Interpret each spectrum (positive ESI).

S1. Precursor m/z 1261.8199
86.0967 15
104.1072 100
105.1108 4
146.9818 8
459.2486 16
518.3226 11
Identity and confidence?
By mass alone: 104.1072 C5H14NO+, 86.0967 C5H12N+. RT = 6.3 min

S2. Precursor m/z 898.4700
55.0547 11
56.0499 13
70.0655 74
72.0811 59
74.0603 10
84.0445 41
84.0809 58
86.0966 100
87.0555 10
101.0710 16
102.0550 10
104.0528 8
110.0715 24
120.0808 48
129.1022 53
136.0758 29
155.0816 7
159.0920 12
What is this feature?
By mass alone: 159.0920 C10H11N2+, 155.0816 C7H11N2O2+, 136.0758 C8H10NO+, 129.1022 C6H13N2O+, 120.0808 C8H10N+, 110.0715 C5H8N3+, 102.0550 C4H8NO2+, 101.0710 C4H9N2O+, 87.0555 C3H7N2O+, 86.0966 C5H12N+, 84.0809 C5H10N+, 84.0445 C4H6NO+, 74.0603 C3H8NO+, 72.0811 C4H10N+, 70.0655 C4H8N+, 56.0499 C3H6N+, 55.0547 C4H7+. RT = 4.5 min

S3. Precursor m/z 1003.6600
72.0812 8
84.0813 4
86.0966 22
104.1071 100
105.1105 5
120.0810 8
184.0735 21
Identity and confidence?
By mass alone: 120.0810 C8H10N+, 104.1071 C5H14NO+, 86.0966 C5H12N+, 72.0812 C4H10N+. RT = 6.3 min

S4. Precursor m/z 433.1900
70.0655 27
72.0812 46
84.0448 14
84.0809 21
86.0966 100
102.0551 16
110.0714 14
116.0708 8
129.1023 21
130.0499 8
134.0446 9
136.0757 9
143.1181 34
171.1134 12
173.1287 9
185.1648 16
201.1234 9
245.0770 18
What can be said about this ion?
Tentative formulas, best first: C21H29N4O4S+, score 0.25. By mass alone: 173.1287 C8H17N2O2+, 171.1134 C8H15N2O2+, 143.1181 C7H15N2O+, 136.0757 C8H10NO+, 130.0499 C5H8NO3+, 129.1023 C6H13N2O+, 116.0708 C5H10NO2+, 110.0714 C5H8N3+, 102.0551 C4H8NO2+, 86.0966 C5H12N+, 84.0809 C5H10N+, 84.0448 C4H6NO+, 72.0812 C4H10N+, 70.0655 C4H8N+. RT = 0.6 min

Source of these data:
Organism: Mus musculus
Instrument: Q Exactive
Material: duodenum
Method: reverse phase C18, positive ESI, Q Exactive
Extract: methanol-water (1:1)
Project: ABX 3D Mouse Plates 1-16
MassIVE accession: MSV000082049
